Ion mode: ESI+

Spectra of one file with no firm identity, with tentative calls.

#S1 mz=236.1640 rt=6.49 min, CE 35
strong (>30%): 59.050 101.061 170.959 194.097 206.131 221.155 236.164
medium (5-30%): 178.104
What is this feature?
Tentative composition C14H22NO2+.

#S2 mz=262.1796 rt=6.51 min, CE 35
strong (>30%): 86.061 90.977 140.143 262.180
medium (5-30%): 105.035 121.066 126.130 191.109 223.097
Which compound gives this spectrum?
Tentative composition C16H24NO2+. A better scan would help confirm this.
Annotated peaks: 86.061 C4H8NO+; 140.143 C9H18N+; 262.180 C16H24NO2+ (precursor)

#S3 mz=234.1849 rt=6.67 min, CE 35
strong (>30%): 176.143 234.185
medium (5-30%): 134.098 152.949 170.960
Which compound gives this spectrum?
Tentative composition C15H24NO+.

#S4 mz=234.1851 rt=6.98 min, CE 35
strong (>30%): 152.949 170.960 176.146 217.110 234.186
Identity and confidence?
Tentative composition C15H24NO+. Much of the strong signal is not assigned to this ion.

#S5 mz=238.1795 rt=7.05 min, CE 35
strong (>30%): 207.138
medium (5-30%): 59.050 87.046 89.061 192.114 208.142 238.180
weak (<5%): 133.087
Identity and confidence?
Tentative composition C14H24NO2+. A better scan would help confirm this.
Annotated peaks: 192.114 C12H16O2+•; 207.138 C13H19O2+ (CH5N lost); 238.180 C14H24NO2+ (precursor)

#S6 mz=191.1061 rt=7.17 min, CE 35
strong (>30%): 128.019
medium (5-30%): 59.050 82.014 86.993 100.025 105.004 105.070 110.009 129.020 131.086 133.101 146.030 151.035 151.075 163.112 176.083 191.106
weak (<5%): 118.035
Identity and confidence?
Tentative composition C12H15O2+. May be an in-source fragment. Much of the strong signal is not assigned to this ion.

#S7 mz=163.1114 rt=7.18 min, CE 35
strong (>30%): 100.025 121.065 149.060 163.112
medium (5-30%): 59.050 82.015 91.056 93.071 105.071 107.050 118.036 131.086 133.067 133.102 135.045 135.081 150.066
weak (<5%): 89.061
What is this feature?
Neutral losses: C3H6 to 121.065. By mass alone: 133.102 C10H13+, 121.065 C8H9O+, 107.050 C7H7O+.

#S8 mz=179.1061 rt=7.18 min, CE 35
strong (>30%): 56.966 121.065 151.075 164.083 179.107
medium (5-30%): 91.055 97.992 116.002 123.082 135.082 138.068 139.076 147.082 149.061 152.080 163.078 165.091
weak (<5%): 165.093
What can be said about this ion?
Tentative composition C11H15O2+. May be an in-source fragment.
Annotated peaks: 91.055 C7H7+ (C4H8O2 lost); 121.065 C8H9O+ (C3H6O lost); 138.068 C8H10O2+•; 139.076 C8H11O2+ (C3H4 lost); 151.075 C9H11O2+ (C2H4 lost); 164.083 C10H12O2+•; 165.091 C10H13O2+ (CH2 lost); 179.107 C11H15O2+ (precursor)

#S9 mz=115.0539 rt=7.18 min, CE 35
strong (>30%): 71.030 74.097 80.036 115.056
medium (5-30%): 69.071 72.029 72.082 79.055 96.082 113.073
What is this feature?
Tentative composition C9H7+. Another ion of the same compound would help confirm this.

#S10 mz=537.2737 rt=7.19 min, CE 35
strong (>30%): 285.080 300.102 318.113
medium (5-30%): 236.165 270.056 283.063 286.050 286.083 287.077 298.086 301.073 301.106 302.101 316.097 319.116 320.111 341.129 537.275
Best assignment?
Tentative composition C26H41N4O6S+.
Annotated peaks: 236.165 C14H22NO2+; 283.063 C13H15O5S+; 285.080 C14H13N4OS+; 287.077 C13H11N4O4+; 298.086 C12H16N3O4S+; 300.102 C14H20O5S+•; 301.073 C13H17O6S+; 316.097 C12H18N3O5S+; 318.113 C14H22O6S+•; 320.111 C14H16N4O5+•; 537.275 C26H41N4O6S+ (precursor)

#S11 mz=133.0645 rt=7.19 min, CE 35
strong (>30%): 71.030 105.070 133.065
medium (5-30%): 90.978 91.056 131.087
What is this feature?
Composition C9H9O+; not identified further.

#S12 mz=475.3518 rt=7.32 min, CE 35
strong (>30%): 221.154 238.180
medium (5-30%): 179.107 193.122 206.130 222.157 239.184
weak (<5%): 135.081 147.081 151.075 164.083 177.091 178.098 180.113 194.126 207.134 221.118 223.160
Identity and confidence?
Tentative formulas, best first: C28H47N2O4+ 0.42.

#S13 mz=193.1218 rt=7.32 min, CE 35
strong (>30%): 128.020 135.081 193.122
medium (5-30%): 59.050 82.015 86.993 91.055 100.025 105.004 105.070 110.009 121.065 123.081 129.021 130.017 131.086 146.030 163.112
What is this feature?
Tentative composition C12H17O2+. May be an in-source fragment. Much of the strong signal is not assigned to this ion.

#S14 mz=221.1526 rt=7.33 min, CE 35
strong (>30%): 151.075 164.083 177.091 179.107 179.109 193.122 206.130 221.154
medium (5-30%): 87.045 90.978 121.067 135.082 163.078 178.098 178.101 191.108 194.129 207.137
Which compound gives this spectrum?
Tentative composition C14H21O2+.
Annotated peaks: 87.045 C4H7O2+; 151.075 C9H11O2+ (C5H10 lost); 164.083 C10H12O2+•; 177.091 C11H13O2+ (C3H8 lost); 178.098 C11H14O2+•; 179.107 C11H15O2+ (C3H6 lost); 193.122 C12H17O2+ (C2H4 lost); 206.130 C13H18O2+•; 221.154 C14H21O2+ (precursor)

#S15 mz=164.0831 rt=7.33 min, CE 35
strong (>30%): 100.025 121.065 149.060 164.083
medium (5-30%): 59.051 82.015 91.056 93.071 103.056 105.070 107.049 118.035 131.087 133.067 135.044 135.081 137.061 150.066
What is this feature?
By mass alone: 135.081 C9H11O+, 121.065 C8H9O+, 107.049 C7H7O+, 105.070 C8H9+.

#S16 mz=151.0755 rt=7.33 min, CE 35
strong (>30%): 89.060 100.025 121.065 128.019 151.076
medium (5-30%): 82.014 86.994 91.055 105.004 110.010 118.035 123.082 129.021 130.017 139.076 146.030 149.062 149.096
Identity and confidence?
Tentative composition C9H11O2+. Much of the strong signal is not assigned to this ion.

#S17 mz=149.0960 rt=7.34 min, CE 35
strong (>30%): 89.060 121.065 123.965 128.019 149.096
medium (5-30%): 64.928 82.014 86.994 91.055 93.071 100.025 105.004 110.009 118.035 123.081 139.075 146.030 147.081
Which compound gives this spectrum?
Likely formula C10H12O ([M+H]+, ion C10H13O+).

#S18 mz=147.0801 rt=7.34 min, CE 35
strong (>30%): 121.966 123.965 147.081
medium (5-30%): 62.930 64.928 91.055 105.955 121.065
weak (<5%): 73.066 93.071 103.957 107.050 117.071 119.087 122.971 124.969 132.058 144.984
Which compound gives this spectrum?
Likely inorganic or metal-containing ion.

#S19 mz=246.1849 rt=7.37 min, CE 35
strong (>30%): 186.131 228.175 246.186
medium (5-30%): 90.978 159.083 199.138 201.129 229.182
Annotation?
Likely formula C16H23NO ([M+H]+, ion C16H24NO+).
Annotated peaks: 228.175 C16H22N+ (H2O lost); 246.186 C16H24NO+ (precursor)

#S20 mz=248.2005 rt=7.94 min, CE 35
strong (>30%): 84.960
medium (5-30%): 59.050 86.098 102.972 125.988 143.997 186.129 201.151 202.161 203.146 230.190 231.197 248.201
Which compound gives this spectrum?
Likely formula C16H25NO ([M+H]+, ion C16H26NO+). Much of the strong signal is not assigned to this ion.

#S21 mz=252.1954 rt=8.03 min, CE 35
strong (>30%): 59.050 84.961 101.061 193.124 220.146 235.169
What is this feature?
Tentative composition C15H26NO2+.
Annotated peaks: 59.050 C3H7O+; 220.146 C14H20O2+•; 235.169 C15H23O2+ (NH3 lost)

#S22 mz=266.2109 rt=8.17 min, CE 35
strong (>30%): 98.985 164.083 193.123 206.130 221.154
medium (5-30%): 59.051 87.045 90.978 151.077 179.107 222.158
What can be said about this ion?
Tentative composition C16H28NO2+. Another ion of the same compound would help confirm this.
Annotated peaks: 164.083 C10H12O2+•; 179.107 C11H15O2+ (C5H13N lost); 193.123 C12H17O2+ (C4H11N lost); 206.130 C13H18O2+•; 221.154 C14H21O2+ (C2H7N lost)

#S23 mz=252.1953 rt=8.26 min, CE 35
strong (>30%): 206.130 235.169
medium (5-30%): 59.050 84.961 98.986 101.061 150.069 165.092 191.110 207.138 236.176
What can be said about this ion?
Tentative composition C15H26NO2+.
Annotated peaks: 59.050 C3H7O+; 165.092 C10H13O2+ (C5H13N lost); 206.130 C13H18O2+•; 207.138 C13H19O2+ (C2H7N lost); 235.169 C15H23O2+ (NH3 lost)

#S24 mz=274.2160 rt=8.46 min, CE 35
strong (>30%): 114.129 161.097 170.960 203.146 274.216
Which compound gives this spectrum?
Tentative composition C18H28NO+.

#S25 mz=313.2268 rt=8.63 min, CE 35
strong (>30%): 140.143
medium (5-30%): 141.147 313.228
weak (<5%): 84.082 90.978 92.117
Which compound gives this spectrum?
Tentative formulas, best first: C20H29N2O+ 0.40. By mass alone: 140.143 C9H18N+.
